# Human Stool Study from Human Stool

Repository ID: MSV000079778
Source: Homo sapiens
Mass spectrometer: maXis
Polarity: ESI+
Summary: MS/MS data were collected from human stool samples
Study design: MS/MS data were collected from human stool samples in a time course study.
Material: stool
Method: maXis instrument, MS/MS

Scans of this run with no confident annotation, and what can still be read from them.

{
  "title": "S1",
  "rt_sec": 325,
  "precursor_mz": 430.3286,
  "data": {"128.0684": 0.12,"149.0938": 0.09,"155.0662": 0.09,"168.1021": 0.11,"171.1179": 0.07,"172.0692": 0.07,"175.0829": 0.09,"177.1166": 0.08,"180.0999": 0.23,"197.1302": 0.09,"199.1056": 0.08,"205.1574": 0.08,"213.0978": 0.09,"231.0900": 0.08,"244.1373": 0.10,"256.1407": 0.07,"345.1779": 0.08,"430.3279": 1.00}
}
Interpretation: Best ion formula, uncertain: C27H44NO3+. A better scan would help confirm this.

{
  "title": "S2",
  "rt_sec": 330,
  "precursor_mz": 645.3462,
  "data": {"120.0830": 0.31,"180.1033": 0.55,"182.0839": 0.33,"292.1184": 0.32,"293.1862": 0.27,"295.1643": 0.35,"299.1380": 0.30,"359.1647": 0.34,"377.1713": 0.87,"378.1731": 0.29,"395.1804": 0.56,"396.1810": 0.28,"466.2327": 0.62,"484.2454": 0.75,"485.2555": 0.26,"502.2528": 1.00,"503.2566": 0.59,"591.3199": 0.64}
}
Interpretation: Precursor loses 3 H2O to 591.3199.

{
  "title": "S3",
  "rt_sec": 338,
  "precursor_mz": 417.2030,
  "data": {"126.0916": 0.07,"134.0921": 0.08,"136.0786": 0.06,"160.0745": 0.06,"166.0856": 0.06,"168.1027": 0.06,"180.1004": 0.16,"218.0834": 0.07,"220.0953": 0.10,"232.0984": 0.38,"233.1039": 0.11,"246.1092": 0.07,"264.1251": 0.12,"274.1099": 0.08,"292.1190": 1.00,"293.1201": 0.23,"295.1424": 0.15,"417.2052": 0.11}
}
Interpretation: Tentative formulas, best first: C22H29N2O6+ 0.13.

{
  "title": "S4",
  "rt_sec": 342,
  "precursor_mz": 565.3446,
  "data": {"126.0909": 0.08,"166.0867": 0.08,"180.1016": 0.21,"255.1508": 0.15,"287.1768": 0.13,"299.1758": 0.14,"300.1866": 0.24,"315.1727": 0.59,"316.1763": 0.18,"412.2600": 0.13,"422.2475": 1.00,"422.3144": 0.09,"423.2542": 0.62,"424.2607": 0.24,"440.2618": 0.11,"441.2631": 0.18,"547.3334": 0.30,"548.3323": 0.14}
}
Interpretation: Precursor loses H2O to 547.3334. Tentative formulas, best first: C28H50N2NaO8+ 0.16; C30H49N2O8+ 0.14; C37H45N2O3+ 0.09.

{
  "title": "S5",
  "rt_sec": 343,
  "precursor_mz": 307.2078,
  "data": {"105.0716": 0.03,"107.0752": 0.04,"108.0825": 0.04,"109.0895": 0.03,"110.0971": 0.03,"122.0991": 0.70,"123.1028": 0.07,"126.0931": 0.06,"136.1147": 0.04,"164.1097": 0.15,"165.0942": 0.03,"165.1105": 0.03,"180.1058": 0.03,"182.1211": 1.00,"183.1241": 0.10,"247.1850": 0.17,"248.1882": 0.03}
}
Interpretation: Precursor loses C2H4O2 to 247.1850.

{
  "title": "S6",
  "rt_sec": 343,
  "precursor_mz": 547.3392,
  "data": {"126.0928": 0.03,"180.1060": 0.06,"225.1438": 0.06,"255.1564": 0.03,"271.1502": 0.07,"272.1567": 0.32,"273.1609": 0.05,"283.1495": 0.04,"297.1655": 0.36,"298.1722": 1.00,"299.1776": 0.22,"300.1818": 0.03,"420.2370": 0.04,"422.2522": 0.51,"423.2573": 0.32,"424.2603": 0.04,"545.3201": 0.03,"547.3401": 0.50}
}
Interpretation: Tentative formulas, best first: C27H51N2O7S+ 0.12.

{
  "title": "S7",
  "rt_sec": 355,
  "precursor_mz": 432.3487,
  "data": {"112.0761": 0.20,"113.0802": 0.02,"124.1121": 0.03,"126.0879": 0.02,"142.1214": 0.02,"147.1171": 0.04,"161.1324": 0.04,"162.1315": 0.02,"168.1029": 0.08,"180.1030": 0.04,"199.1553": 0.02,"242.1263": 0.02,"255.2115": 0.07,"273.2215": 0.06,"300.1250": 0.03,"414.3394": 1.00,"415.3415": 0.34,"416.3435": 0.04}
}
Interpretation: [M+H]+ of C27H45NO3; a weak lead is CC1CNC2C(C)C3C(CC4C5CCC6CC(O)CCC6(C)C5CCC43C)OC2(O)C1 or something close to it. Likely class: Steroids and steroid derivatives. (p = 0.51).
Peak formulas, by exact mass: m/z 112.0761 C6H10NO+ | m/z 161.1324 C12H17+ | m/z 168.1029 C9H14NO2+ | m/z 180.1030 C10H14NO2+ | m/z 255.2115 C19H27+ | m/z 273.2215 C19H29O+ | m/z 414.3394 C27H44NO2+ (H2O lost)
Candidates for C27H45NO3 [M+H]+, with the chance of each: CC1CNC2C(C)C3C(CC4C5CCC6CC(O)CCC6(C)C5CCC43C)OC2(O)C1, p=0.35 | CC1CNC2(CC1O)OC1CC3C4CCC5CC(O)CCC5(C)C4CCC3(C)C1C2C, p=0.06 | Peimine, CC1CCC2N(C1)CC1C3CC4C(CC(O)C5CC(O)CCC54C)C3CCC1C2(C)O, p=0.03 | none of these, p=0.56

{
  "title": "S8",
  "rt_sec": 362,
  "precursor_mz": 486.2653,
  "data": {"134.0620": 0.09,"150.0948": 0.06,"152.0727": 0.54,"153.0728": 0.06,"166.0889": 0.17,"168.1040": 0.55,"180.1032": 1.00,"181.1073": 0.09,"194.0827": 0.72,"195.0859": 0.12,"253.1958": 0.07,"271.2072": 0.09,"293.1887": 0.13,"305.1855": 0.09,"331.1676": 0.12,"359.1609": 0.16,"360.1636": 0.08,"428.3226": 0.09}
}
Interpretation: Best ion formula, uncertain: C26H36N3O6+. A better scan would help confirm this. (p = 0.63).
Peak formulas, by exact mass: m/z 134.0620 C8H8NO+ | m/z 168.1040 C9H14NO2+ | m/z 180.1032 C10H14NO2+ | m/z 194.0827 C10H12NO3+ | m/z 253.1958 C19H25+ | m/z 271.2072 C19H27O+ | m/z 305.1855 C17H25N2O3+

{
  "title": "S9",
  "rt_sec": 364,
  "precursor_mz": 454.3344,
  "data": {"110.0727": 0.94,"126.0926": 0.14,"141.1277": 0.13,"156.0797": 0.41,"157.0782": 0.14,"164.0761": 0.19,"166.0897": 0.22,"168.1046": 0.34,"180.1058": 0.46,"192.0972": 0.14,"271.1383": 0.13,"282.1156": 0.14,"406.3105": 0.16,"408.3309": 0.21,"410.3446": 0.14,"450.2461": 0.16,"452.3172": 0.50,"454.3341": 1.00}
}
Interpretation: Precursor loses CO2 to 410.3446, CH2O2 to 408.3309.

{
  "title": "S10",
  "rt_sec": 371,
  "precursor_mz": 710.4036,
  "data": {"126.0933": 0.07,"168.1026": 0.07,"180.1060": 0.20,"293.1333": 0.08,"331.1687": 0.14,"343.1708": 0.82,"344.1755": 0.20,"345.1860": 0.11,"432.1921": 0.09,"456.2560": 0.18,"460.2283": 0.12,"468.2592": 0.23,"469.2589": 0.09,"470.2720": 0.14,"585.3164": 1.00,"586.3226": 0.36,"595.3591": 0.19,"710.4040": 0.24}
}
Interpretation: Fragments with one fitting formula: 126.0933 C7H12NO+. Tentative formulas, best first: C37H61NO10P+ 0.13.

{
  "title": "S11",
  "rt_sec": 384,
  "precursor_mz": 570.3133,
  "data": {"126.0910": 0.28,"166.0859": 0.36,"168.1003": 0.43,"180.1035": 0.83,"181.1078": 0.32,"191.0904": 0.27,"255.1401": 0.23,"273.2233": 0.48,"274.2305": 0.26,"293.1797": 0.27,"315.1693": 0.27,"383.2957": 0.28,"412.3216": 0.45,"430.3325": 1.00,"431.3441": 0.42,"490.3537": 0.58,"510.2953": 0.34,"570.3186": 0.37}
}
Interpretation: Best ion formula, uncertain: C29H48NO8S+. A better scan would help confirm this. (p = 0.69).
Peak formulas, by exact mass: m/z 126.0910 C7H12NO+ | m/z 166.0859 C9H12NO2+ | m/z 168.1003 C9H14NO2+ | m/z 293.1797 C14H29O4S+ | m/z 490.3537 C29H48NO5+ (SO3 lost)

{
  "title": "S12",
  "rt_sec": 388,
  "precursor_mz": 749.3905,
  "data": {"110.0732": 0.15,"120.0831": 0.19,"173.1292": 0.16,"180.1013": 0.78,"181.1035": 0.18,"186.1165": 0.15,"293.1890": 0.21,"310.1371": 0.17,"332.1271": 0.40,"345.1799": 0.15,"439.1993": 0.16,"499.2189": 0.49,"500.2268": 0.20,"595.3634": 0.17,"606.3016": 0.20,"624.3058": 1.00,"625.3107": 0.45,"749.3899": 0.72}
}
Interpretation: Unknown.

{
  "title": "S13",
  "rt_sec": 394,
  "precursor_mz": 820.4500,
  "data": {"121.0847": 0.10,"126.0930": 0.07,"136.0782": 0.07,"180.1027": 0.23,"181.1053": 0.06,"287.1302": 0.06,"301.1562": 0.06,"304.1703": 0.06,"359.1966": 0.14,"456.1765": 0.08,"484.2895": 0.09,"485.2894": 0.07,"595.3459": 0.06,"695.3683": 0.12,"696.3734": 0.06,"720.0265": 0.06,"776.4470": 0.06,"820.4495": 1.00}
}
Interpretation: Fragments with one fitting formula: 126.0930 C7H12NO+, 121.0847 C5H13O3+.

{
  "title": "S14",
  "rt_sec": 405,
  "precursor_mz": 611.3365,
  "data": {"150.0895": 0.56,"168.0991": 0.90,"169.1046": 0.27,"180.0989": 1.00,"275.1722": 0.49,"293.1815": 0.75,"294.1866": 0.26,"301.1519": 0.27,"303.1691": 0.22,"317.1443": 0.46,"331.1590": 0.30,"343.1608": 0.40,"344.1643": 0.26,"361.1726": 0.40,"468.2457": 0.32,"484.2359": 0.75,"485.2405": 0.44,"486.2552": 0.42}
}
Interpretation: Ion C33H47N4O7+, likely [M+H]+ of C33H46N4O7; structure open. (p = 0.89).
Peak formulas, by exact mass: m/z 168.0991 C4H14N3O4+ | m/z 180.0989 C5H14N3O4+ | m/z 275.1722 C11H23N4O4+ | m/z 293.1815 C11H25N4O5+ | m/z 317.1443 C12H21N4O6+ | m/z 343.1608 C14H23N4O6+ | m/z 468.2457 C26H34N3O5+ | m/z 484.2359 C27H34NO7+ | m/z 486.2552 C26H36N3O6+

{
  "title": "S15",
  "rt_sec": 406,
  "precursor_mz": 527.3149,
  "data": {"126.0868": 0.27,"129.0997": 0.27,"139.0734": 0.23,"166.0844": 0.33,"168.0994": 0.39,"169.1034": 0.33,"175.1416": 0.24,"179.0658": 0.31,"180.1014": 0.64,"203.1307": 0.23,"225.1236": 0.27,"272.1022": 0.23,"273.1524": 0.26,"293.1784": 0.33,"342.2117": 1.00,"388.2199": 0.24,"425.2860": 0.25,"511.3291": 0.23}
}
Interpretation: No confident match or formula.

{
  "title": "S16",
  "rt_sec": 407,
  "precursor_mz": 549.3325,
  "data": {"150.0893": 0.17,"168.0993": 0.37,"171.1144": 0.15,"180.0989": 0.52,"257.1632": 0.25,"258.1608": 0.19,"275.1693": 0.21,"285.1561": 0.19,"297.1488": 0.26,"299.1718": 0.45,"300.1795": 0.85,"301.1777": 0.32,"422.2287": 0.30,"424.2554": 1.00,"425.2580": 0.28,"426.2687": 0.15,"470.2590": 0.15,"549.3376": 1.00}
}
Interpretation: Best ion formula, uncertain: C32H43N4O4+. The selected precursor is its M+2 isotope peak. (p = 0.52)

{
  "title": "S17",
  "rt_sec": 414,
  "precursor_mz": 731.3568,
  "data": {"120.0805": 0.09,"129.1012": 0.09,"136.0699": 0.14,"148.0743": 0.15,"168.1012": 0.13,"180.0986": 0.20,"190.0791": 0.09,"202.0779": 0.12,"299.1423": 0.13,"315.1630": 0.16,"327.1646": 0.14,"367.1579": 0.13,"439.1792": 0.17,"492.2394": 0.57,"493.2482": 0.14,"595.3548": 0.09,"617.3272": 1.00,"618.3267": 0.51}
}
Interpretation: Not annotated.

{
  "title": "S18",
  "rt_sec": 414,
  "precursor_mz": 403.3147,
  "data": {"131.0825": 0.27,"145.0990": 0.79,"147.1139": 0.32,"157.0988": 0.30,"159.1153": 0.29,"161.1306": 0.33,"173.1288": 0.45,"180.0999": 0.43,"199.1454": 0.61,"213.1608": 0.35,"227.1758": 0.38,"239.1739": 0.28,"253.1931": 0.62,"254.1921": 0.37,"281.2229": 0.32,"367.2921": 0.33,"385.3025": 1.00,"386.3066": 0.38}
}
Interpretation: Precursor loses H2O to 385.3025, 2 H2O to 367.2921.

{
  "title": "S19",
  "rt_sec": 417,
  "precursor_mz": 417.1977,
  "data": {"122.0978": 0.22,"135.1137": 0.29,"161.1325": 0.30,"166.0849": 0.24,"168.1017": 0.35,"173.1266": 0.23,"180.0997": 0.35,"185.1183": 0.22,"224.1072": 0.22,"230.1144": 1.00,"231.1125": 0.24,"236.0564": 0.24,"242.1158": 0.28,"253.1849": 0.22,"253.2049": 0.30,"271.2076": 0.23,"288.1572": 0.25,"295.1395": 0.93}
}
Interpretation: Precursor loses C5H7NO3 to 288.1572. Fragments with one fitting formula: 122.0978 C8H12N+.

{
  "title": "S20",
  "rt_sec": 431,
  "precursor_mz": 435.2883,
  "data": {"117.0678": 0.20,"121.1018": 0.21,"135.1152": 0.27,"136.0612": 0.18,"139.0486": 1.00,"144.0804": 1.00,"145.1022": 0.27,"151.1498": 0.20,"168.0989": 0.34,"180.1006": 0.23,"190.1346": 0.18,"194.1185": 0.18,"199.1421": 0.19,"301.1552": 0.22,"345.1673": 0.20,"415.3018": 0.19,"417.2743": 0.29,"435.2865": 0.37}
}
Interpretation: Fragments with one fitting formula: 151.1498 C11H19+, 121.1018 C9H13+.

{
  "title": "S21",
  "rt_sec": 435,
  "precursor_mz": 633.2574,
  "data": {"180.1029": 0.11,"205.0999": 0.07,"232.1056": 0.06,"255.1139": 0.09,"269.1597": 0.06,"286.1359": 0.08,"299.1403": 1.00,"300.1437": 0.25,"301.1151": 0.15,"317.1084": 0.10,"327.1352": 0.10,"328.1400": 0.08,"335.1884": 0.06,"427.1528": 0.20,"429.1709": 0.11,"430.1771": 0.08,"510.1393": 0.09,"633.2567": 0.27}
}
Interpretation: Best ion formula, uncertain: C33H37N4O9+. (p = 0.66).
Peak formulas, by exact mass: m/z 180.1029 C10H14NO2+ | m/z 205.0999 C16H13+ | m/z 255.1139 C15H15N2O2+ | m/z 286.1359 C19H16N3+ | m/z 328.1400 C15H22NO7+ | m/z 430.1771 C25H24N3O4+ | m/z 633.2567 C33H37N4O9+ (precursor)

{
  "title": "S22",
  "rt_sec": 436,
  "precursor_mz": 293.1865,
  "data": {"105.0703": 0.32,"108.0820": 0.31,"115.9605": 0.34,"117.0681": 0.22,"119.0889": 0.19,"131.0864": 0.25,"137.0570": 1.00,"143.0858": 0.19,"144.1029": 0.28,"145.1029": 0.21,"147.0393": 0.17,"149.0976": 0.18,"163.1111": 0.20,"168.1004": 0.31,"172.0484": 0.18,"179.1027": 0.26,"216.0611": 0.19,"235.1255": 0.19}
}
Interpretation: Best ion formula, uncertain: C16H25N2O3+. A better scan would help confirm this. Much of the strong signal is not assigned to this ion.

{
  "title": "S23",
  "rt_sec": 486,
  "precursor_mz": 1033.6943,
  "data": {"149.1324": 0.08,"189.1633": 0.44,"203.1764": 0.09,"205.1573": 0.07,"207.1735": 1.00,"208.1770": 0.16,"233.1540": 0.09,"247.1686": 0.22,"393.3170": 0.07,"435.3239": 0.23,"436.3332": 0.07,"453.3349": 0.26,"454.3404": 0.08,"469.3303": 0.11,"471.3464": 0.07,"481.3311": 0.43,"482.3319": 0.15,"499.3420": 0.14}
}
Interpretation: No annotation.

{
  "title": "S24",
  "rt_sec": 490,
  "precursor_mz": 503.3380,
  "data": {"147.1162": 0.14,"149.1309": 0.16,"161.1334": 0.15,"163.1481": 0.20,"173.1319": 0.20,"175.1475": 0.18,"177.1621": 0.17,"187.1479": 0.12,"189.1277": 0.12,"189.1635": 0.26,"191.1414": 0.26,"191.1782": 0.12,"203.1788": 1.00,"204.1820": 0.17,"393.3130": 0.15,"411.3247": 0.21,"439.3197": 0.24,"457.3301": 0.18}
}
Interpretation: [M+H]+ of C30H46O6; best candidate, uncertain: Medicagenic acid, CC1(C)CCC2(C(=O)O)CCC3(C)C(=CCC4C5(C)CC(O)C(O)C(C)(C(=O)O)C5CCC43C)C2C1. (p = 0.69).
Peak formulas, by exact mass: m/z 147.1162 C11H15+ | m/z 149.1309 C11H17+ | m/z 161.1334 C12H17+ | m/z 163.1481 C12H19+ | m/z 173.1319 C13H17+ | m/z 175.1475 C13H19+ | m/z 177.1621 C13H21+ | m/z 187.1479 C14H19+ | m/z 189.1277 C13H17O+ | m/z 189.1635 C14H21+ | m/z 191.1414 C13H19O+ | m/z 191.1782 C14H23+ | m/z 203.1788 C15H23+ | m/z 393.3130 C28H41O+ | m/z 411.3247 C28H43O2+ (C2H4O4 lost) | m/z 439.3197 C29H43O3+ (CH2O2 + H2O lost) | m/z 457.3301 C29H45O4+ (CH2O2 lost)
Candidates for C30H46O6 [M+H]+, with the chance of each: Medicagenic acid, CC1(C)CCC2(C(=O)O)CCC3(C)C(=CCC4C5(C)CC(O)C(O)C(C)(C(=O)O)C5CCC43C)C2C1, p=0.69 | none of these, p=0.31

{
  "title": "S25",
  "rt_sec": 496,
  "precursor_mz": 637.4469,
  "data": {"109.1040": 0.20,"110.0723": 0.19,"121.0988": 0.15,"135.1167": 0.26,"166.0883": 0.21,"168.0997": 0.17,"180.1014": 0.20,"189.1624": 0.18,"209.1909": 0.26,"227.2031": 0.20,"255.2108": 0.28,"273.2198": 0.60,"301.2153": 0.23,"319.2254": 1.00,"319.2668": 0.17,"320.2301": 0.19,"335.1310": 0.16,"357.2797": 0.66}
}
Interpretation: Best ion formula, uncertain: C40H61O6+. (p = 0.55).
Peak formulas, by exact mass: m/z 135.1167 C10H15+ | m/z 189.1624 C14H21+ | m/z 209.1909 C14H25O+ | m/z 227.2031 C14H27O2+ | m/z 255.2108 C19H27+ | m/z 273.2198 C19H29O+ | m/z 301.2153 C20H29O2+ | m/z 319.2254 C20H31O3+ | m/z 319.2668 C21H35O2+ | m/z 335.1310 C21H19O4+ | m/z 357.2797 C24H37O2+
